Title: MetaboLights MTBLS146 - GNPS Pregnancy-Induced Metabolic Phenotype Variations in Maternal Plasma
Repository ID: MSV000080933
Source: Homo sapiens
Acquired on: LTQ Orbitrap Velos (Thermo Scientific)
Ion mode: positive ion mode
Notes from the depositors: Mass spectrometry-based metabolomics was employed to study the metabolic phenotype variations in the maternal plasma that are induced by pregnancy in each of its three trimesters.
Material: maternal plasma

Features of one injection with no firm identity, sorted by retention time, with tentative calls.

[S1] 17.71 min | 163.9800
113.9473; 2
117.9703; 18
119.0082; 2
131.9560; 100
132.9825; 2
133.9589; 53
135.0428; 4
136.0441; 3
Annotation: Likely inorganic or metal-containing ion. A better scan would help confirm this.

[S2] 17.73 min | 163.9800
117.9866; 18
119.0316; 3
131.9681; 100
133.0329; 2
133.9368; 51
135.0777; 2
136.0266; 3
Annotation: Likely inorganic or metal-containing ion. A better scan would help confirm this.

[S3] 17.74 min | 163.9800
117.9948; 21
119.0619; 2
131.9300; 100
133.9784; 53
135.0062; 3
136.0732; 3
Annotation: Likely inorganic or metal-containing ion. A better scan would help confirm this.

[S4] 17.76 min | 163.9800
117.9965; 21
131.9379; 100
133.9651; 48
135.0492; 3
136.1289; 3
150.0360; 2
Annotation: Likely inorganic or metal-containing ion. A better scan would help confirm this.

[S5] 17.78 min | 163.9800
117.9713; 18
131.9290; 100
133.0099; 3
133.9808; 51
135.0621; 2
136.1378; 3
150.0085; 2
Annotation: Likely inorganic or metal-containing ion. A better scan would help confirm this.

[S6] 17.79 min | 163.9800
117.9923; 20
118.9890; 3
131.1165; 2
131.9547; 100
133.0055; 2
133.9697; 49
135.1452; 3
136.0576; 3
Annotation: Likely inorganic or metal-containing ion. A better scan would help confirm this.

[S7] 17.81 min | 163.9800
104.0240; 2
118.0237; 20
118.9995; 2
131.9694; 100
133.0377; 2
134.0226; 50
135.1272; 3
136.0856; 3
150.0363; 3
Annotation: Likely inorganic or metal-containing ion. A better scan would help confirm this.

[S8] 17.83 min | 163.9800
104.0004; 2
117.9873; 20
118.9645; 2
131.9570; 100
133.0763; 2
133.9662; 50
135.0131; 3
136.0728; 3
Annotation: Likely inorganic or metal-containing ion. A better scan would help confirm this.

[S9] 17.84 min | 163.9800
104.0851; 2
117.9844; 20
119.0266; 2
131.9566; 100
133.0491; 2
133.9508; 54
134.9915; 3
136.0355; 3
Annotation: Likely inorganic or metal-containing ion. A better scan would help confirm this.

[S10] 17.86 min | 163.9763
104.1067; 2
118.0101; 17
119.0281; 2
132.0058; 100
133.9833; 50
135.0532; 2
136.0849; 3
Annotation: Likely inorganic or metal-containing ion. A better scan would help confirm this.

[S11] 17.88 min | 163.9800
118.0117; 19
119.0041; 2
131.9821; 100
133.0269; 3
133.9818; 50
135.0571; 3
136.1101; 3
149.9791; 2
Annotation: Likely inorganic or metal-containing ion. A better scan would help confirm this.

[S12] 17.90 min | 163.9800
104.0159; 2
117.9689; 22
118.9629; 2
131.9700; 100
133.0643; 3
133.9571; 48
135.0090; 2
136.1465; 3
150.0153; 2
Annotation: Likely inorganic or metal-containing ion. A better scan would help confirm this.

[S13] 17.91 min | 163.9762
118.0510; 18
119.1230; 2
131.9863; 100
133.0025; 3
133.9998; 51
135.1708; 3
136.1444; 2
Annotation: Likely inorganic or metal-containing ion. A better scan would help confirm this.

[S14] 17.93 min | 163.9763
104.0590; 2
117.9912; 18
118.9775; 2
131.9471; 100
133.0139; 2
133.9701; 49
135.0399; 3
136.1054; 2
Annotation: Likely inorganic or metal-containing ion. A better scan would help confirm this.

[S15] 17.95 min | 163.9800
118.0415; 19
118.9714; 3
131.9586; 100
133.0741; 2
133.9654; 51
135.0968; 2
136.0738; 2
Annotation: Likely inorganic or metal-containing ion.
